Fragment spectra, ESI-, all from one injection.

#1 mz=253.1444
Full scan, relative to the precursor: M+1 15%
**+++ (over 40%)** 209.1539 [C13H21O2-]
**++ (10 to 40%)** 232.9824
**+ (up to 10%)** 210.1585
-> [M-H]- of C14H22O4; best candidate, uncertain: C=C1C(=O)OC(CCCCCCCC)C1C(=O)O. RT = 12.7 min CE 30.
Candidates for C14H22O4 [M-H]-, with the chance of each: C=C1C(=O)OC(CCCCCCCC)C1C(=O)O, p=0.67; 4-octyl-3,3a,4,6a-tetrahydrofuro[2,3-c]furan-2,6-dione, CCCCCCCCC1OC(=O)C2OC(=O)CC12, p=0.03; other, p=0.30

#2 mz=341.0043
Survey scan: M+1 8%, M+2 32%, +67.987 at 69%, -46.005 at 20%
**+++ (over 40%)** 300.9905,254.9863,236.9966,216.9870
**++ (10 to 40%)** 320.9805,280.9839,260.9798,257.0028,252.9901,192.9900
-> Likely metal adduct ion. RT = 12.8 min CE 30.

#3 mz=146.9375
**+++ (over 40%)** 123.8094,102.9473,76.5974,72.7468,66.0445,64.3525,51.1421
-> Likely inorganic or metal-containing ion. This scan alone may not settle the call. RT = 12.8 min CE 30.

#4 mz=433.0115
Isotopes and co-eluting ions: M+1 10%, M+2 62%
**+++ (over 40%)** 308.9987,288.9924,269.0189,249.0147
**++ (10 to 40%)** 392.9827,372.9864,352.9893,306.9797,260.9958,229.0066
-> Likely metal adduct ion. RT = 12.8 min CE 30.

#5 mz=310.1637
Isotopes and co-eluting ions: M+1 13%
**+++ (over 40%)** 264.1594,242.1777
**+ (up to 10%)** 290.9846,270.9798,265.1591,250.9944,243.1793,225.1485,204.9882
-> The ion is C14H25NNaO5-. This ion alone may not settle the call. RT = 12.9 min CE 30.

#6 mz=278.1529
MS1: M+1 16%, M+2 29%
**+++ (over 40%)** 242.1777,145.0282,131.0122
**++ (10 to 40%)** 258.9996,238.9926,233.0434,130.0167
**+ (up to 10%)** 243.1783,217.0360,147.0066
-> The ion is C13H25ClNO3-. This ion alone may not settle the call. Much of the strong signal is not assigned to this ion. RT = 12.9 min CE 30.

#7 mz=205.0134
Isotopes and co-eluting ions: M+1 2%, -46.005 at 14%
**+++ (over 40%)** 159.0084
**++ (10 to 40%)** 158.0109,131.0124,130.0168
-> Tentative composition C10H5O5-. This ion alone may not settle the call. RT = 12.9 min CE 30.

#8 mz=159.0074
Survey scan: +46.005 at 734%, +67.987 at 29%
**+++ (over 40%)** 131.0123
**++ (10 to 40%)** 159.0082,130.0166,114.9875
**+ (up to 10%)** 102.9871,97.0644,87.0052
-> C9H3O3-; most likely C9H4O3 as [M-H]-. No structure assigned. RT = 12.9 min CE 30.

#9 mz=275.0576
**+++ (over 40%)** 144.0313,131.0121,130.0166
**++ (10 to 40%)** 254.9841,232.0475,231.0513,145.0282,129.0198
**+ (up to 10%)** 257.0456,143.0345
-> Reads as nickel adduct ion (NiC12H15N3O-). RT = 12.9 min CE 30.

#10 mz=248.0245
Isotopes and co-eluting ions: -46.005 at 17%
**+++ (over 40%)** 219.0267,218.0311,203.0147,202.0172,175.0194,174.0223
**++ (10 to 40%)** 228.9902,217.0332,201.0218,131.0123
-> Mass differences fit CH2O2 to 202.0172, C2H2O3 to 174.0223. No formula scored well. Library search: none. RT = 13.0 min CE 30.

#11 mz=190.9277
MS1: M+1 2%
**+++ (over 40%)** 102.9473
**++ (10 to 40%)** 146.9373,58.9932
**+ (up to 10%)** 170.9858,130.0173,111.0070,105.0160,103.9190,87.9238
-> Likely inorganic or metal-containing ion. RT = 13.0 min CE 30.

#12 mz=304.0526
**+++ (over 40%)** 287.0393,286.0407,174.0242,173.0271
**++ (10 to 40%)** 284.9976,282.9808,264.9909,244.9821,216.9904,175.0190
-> Mass differences fit H2O to 286.0407. No formula scored well. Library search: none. RT = 13.0 min CE 30.

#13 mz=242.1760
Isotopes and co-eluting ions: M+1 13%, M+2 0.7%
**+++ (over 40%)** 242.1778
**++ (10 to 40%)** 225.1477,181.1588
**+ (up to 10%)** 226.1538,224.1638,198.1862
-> Mass differences fit NH3 to 225.1477. Ranked ion formulas (unconfirmed): C13H24NO3- 0.96. The first would be C13H25NO3 as [M-H]-. Under C13H24NO3-: peaks explained: 225.1477 C13H21O3-, 224.1638 C13H22NO2-, 181.1588 C12H21O-. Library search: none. RT = 13.0 min CE 30.

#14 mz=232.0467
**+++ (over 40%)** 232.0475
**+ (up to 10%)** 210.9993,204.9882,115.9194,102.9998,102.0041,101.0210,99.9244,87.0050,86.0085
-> No formula scored well. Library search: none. RT = 13.0 min CE 30.

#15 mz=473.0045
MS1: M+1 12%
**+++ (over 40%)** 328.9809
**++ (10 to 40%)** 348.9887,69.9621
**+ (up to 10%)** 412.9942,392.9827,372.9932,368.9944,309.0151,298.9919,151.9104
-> Likely inorganic or metal-containing ion. This scan alone may not settle the call. RT = 13.1 min CE 30.

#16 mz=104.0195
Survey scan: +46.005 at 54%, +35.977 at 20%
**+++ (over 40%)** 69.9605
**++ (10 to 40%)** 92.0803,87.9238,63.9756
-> Likely inorganic or metal-containing ion. RT = 13.1 min CE 30.

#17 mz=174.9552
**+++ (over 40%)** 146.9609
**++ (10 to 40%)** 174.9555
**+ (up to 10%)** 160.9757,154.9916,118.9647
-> Reads as calcium adduct ion (CaC3H3O6-). This scan alone may not settle the call. RT = 13.2 min CE 30.

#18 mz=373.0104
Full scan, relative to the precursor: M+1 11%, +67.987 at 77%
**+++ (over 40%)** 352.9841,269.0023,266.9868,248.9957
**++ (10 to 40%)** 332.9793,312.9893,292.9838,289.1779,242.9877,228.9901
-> Likely metal adduct ion. RT = 13.2 min CE 30.

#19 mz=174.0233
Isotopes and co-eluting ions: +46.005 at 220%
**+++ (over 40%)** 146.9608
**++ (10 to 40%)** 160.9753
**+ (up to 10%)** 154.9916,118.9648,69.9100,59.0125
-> Likely inorganic or metal-containing ion. RT = 13.2 min CE 30.

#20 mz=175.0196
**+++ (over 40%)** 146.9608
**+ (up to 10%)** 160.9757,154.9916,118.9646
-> Likely inorganic or metal-containing ion. RT = 13.2 min CE 30.

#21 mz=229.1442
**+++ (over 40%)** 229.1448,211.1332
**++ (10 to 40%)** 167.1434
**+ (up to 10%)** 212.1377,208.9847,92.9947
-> Ranked ion formulas (unconfirmed): C12H21O4- 0.96. The first would be C12H22O4 as [M-H]-. Under C12H21O4-: main product ions: 211.1332 C12H19O3-, 167.1434 C11H19O-. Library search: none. RT = 13.3 min CE 30.

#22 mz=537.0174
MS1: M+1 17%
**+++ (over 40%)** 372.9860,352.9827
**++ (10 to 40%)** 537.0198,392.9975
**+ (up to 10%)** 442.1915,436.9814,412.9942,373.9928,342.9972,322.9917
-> Ranked ion formulas (unconfirmed): C13H19N2O17P2- 0.21. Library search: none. RT = 13.3 min CE 30.

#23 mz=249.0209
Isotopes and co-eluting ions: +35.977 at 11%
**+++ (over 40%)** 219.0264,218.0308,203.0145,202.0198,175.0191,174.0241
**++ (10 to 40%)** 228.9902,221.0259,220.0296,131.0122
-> Mass differences fit CH2O2 to 203.0145, C2H2O3 to 175.0191. No formula scored well. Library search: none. RT = 13.3 min CE 30.

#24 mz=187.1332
**+++ (over 40%)** 59.0125 [C2H3O2-]
**++ (10 to 40%)** 187.1332 [C10H19O3- (precursor)],166.9918,99.9244
**+ (up to 10%)** 147.0049,141.8673,125.0946,123.0045,116.9946,115.9194
-> Tentative composition C10H19O3-. This spectrum alone may not be enough to confirm it. RT = 13.4 min CE 30.
Candidates for C10H20O3 [M-H]-, with the chance of each: 3-Hydroxydecanoic acid, CCCCCCCC(O)CC(=O)O, p=0.12; other, p=0.88

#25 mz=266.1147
**+++ (over 40%)** 223.1078 [C11H15N2O3-]
**+ (up to 10%)** 246.9995,226.9919,224.1099,219.0269,216.9875,206.9875,133.0164,131.0120,102.9998
-> Tentative composition C12H16N3O4-. RT = 13.4 min CE 30.

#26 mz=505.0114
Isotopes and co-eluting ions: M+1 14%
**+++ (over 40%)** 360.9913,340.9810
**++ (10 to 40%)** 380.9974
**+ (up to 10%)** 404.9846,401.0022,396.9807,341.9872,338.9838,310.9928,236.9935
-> Likely inorganic or metal-containing ion. This scan alone may not settle the call. RT = 13.4 min CE 30.

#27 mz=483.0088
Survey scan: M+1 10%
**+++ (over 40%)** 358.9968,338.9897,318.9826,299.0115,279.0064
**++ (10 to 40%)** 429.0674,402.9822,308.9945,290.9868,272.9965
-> Ranked ion formulas (unconfirmed): C17H12N2O13P- 0.10. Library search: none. RT = 13.4 min CE 30.

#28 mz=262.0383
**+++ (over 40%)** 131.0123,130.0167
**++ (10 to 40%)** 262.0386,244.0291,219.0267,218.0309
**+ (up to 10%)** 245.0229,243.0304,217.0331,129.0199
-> Likely metal adduct ion. RT = 13.4 min CE 30.

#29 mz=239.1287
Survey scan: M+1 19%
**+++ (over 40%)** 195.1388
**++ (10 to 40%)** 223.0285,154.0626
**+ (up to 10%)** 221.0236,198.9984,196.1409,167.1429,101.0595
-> The ion is C13H19O4-. This scan alone may not settle the call. RT = 13.5 min CE 30.

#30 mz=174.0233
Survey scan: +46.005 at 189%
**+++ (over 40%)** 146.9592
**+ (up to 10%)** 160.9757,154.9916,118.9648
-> Likely inorganic or metal-containing ion. RT = 13.6 min CE 30.

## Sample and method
Sample origin: Homo sapiens
Mass spectrometer: Agilent 6545 QTOF
Preparation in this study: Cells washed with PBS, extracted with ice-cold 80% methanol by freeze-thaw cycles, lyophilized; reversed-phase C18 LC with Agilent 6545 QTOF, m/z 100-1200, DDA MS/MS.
Extract: 80% methanol
Genotype: control (empty vector)
Strain: MDA-MB-231
Material: breast cancer cells
Sample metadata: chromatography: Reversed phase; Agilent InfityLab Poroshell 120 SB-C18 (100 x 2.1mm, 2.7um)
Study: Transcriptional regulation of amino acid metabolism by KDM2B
